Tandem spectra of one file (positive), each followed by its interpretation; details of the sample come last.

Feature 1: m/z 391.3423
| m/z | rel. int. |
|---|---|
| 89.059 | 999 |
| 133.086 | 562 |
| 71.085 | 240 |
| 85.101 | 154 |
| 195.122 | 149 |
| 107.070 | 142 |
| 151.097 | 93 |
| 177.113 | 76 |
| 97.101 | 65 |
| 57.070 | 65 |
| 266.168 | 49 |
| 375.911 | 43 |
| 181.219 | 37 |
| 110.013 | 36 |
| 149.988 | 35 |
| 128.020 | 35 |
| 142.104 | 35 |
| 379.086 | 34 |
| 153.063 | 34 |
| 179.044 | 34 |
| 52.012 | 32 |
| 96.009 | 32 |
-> Tentatively 2-[2-[2-(2-tetradecoxyethoxy)ethoxy]ethoxy]ethanol, CCCCCCCCCCCCCCOCCOCCOCCOCCO or a related isomer (C22H46O5, [M+H]+). Class: Organooxygen compounds. Retention 11.9 min.
Possible structures for C22H46O5 [M+H]+ (probability): 2-[2-[2-(2-tetradecoxyethoxy)ethoxy]ethoxy]ethanol, CCCCCCCCCCCCCCOCCOCCOCCOCCO (0.63); something else (0.37)
Assigned peaks: 57.070 C4H9+; 71.085 C5H11+; 85.101 C6H13+; 97.101 C7H13+; 107.070 C4H11O3+; 151.097 C6H15O4+; 195.122 C8H19O5+

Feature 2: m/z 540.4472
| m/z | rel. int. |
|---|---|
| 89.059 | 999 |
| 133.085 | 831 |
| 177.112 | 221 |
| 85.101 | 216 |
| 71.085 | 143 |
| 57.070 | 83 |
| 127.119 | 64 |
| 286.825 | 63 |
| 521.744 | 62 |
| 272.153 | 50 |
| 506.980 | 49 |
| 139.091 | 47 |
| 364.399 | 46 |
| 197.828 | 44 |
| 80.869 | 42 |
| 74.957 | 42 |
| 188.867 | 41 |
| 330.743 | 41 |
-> Tentatively CCCCCCCCCCCCCCOCCOCCOCCOCCOCCOCCOCCO or a related isomer (C28H58O8, [M+NH4]+). Class: Organooxygen compounds. Retention 12.0 min.
Possible structures for C28H58O8 [M+NH4]+ (probability): CCCCCCCCCCCCCCOCCOCCOCCOCCOCCOCCOCCO (0.32); something else (0.68)
Assigned peaks: 57.070 C4H9+; 71.085 C5H11+; 85.101 C6H13+

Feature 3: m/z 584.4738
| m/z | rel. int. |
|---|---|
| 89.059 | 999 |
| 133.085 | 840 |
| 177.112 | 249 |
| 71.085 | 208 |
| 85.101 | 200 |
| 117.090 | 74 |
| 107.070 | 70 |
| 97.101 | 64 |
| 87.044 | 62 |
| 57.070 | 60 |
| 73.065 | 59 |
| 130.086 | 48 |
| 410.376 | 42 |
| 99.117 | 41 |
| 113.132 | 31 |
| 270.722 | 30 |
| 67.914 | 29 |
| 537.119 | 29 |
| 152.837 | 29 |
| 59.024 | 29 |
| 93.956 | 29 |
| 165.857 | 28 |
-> Tentatively CCCCCCCCCCCCCCOCCOCCOCCOCCOCCOCCOCCOCCO or a related isomer (C30H62O9, [M+NH4]+). Class: Organooxygen compounds. Retention 12.0 min.
Possible structures for C30H62O9 [M+NH4]+ (probability): CCCCCCCCCCCCCCOCCOCCOCCOCCOCCOCCOCCOCCO (0.35); something else (0.65)
Assigned peaks: 57.070 C4H9+; 71.085 C5H11+; 73.065 C4H9O+; 85.101 C6H13+; 87.044 C4H7O2+; 89.059 C4H9O2+; 97.101 C7H13+; 99.117 C7H15+; 107.070 C4H11O3+; 117.090 C6H13O2+; 133.085 C6H13O3+; 177.112 C8H17O4+

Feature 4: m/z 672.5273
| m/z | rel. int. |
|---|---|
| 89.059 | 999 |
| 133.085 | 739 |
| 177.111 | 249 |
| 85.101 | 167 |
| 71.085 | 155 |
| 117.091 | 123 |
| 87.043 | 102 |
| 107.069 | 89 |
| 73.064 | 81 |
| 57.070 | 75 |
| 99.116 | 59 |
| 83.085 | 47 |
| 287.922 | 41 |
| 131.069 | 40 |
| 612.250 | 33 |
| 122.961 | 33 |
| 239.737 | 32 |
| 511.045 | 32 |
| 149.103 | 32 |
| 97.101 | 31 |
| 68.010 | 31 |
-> Tentatively CCCCCCCCCCCCCCOCCOCCOCCOCCOCCOCCOCCOCCOCCOCCO or a related isomer (C34H70O11, [M+NH4]+). Class: Organooxygen compounds. Retention 12.1 min.
Possible structures for C34H70O11 [M+NH4]+ (probability): CCCCCCCCCCCCCCOCCOCCOCCOCCOCCOCCOCCOCCOCCOCCO (0.35); something else (0.65)
Assigned peaks: 57.070 C4H9+; 71.085 C5H11+; 73.064 C4H9O+; 83.085 C6H11+; 85.101 C6H13+; 87.043 C4H7O2+; 89.059 C4H9O2+; 99.116 C7H15+; 107.069 C4H11O3+; 117.091 C6H13O2+; 133.085 C6H13O3+; 177.111 C8H17O4+

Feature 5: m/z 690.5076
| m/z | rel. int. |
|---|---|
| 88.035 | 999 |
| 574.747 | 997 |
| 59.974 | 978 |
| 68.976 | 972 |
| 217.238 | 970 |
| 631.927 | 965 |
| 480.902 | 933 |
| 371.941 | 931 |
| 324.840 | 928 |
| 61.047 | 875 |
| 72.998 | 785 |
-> Best ion formula, uncertain: C37H73NO8P+. Retention 12.7 min.

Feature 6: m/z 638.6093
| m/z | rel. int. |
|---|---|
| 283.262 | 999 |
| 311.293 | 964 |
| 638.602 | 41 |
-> Best ion formula, uncertain: C40H80NO4+. Retention 12.8 min.
Assigned peaks: 283.262 C18H35O2+; 311.293 C20H39O2+; 638.602 C40H80NO4+ precursor

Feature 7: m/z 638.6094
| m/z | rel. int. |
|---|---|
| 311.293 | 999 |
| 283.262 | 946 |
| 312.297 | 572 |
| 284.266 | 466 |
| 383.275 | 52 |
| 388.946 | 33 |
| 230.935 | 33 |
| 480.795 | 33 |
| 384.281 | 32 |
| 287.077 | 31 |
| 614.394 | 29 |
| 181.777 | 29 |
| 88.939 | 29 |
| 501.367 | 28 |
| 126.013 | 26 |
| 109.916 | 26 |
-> Ion formula C40H80NO4+; adduct and structure open. A better scan would help confirm this. Retention 12.9 min.
Assigned peaks: 283.262 C18H35O2+; 311.293 C20H39O2+

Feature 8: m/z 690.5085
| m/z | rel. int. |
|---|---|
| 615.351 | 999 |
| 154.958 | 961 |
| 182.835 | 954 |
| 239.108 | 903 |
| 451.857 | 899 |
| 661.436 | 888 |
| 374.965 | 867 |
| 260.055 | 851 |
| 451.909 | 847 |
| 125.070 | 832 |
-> Best ion formula, uncertain: C37H73NO8P+. A better scan would help confirm this. Retention 13.1 min.

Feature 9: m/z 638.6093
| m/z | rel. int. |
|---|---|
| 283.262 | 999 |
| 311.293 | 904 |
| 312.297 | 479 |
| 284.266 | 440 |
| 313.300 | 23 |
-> Best ion formula, uncertain: C40H80NO4+. Retention 13.1 min.
Assigned peaks: 283.262 C18H35O2+; 311.293 C20H39O2+

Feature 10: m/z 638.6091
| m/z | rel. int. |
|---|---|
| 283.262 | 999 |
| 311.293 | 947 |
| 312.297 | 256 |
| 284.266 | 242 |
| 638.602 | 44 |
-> Best ion formula, uncertain: C40H80NO4+. Retention 13.1 min.
Assigned peaks: 283.262 C18H35O2+; 311.293 C20H39O2+; 638.602 C40H80NO4+ precursor

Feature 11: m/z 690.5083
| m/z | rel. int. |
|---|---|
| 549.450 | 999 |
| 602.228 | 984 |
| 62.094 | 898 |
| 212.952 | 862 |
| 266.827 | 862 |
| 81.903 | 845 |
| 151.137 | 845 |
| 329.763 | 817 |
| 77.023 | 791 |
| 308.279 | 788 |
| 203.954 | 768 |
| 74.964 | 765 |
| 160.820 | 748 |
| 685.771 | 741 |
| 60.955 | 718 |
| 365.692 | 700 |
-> Best ion formula, uncertain: C37H73NO8P+. Retention 13.2 min.

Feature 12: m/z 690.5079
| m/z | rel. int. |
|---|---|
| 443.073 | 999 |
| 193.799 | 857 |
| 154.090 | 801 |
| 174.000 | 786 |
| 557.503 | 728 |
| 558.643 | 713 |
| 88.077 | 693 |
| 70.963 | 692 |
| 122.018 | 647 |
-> Best ion formula, uncertain: C37H73NO8P+. Retention 13.3 min.

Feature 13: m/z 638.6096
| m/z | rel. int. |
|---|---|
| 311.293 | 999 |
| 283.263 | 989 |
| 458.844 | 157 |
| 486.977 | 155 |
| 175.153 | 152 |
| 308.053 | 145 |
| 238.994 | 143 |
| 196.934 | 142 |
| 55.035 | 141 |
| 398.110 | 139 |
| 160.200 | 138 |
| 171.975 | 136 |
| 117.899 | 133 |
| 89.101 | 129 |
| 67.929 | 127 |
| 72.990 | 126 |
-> Best ion formula, uncertain: C40H80NO4+. Retention 13.3 min.
Assigned peaks: 283.263 C18H35O2+; 311.293 C20H39O2+

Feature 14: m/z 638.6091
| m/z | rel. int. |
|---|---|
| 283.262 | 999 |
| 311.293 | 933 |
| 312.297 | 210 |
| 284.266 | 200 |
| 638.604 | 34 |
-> Best ion formula, uncertain: C40H80NO4+. Retention 13.5 min.
Assigned peaks: 283.262 C18H35O2+; 311.293 C20H39O2+; 638.604 C40H80NO4+ precursor

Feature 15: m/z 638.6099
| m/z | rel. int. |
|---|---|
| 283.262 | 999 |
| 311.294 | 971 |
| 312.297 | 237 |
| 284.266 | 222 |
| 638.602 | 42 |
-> Best ion formula, uncertain: C40H80NO4+. Retention 13.5 min.
Assigned peaks: 283.262 C18H35O2+; 311.294 C20H39O2+; 638.602 C40H80NO4+ precursor

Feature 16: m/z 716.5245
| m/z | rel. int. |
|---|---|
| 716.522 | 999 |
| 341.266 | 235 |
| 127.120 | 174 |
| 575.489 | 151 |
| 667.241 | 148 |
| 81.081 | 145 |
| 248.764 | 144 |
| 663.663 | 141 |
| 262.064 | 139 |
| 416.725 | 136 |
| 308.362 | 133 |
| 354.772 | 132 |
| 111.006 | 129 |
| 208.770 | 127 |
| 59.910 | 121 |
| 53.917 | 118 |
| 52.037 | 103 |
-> Best ion formula, uncertain: C39H75NO8P+. A better scan would help confirm this. Retention 13.5 min.

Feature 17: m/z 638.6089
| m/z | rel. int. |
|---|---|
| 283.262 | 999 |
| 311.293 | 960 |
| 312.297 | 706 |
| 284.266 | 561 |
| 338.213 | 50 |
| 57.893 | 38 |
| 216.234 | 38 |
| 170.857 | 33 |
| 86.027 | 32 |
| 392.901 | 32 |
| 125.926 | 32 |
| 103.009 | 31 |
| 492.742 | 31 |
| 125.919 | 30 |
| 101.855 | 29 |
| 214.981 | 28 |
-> Best ion formula, uncertain: C40H80NO4+. A better scan would help confirm this. Retention 13.7 min.
Assigned peaks: 283.262 C18H35O2+; 311.293 C20H39O2+

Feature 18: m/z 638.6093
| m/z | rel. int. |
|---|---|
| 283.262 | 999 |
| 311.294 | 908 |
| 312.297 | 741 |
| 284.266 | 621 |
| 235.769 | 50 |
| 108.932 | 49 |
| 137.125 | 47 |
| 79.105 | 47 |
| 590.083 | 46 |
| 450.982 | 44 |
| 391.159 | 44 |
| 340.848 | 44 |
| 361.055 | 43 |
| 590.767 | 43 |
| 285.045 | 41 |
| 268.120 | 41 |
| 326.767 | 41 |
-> Best ion formula, uncertain: C40H80NO4+. A better scan would help confirm this. Retention 13.7 min.
Assigned peaks: 283.262 C18H35O2+; 311.294 C20H39O2+

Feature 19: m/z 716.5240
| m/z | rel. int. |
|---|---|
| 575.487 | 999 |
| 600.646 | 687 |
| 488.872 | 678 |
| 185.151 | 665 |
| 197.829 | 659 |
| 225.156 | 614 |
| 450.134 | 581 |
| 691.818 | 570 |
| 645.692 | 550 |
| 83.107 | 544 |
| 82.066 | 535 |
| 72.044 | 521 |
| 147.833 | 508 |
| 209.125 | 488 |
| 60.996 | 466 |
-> Ion formula C39H75NO8P+; adduct and structure open. A better scan would help confirm this. Retention 13.7 min.

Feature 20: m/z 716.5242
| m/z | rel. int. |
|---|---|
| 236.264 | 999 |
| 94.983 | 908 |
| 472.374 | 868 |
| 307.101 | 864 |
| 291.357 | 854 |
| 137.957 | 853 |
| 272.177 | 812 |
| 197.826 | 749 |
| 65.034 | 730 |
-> Ion formula C39H75NO8P+; adduct and structure open. A better scan would help confirm this. Retention 13.8 min.

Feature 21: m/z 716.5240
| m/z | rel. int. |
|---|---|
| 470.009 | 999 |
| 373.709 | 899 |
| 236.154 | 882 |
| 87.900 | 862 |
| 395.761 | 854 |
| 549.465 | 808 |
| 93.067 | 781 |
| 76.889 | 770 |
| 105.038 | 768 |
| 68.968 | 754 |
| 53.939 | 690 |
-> Ion formula C39H75NO8P+; adduct and structure open. A better scan would help confirm this. Retention 13.9 min.

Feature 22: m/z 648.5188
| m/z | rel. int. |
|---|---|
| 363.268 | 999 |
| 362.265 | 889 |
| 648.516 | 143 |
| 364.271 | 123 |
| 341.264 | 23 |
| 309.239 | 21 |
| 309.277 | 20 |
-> Best ion formula, uncertain: C37H71NNaO6+. Retention 13.9 min.

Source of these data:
Source given for the study: environmental samples
Acquired on: LTQ Orbitrap Elite
Study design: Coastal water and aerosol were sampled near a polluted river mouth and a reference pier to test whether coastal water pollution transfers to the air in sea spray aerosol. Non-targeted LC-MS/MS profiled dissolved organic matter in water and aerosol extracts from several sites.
Sample metadata: method: LC-MS/MS positive mode, LTQ Orbitrap Elite; extract: PPL solid-phase extraction; material: seawater or river water; site: Tijuana River; setting: river water (Tijuana River); latitude and longitude as deposited: 32.55 N, 117.08 W
Title: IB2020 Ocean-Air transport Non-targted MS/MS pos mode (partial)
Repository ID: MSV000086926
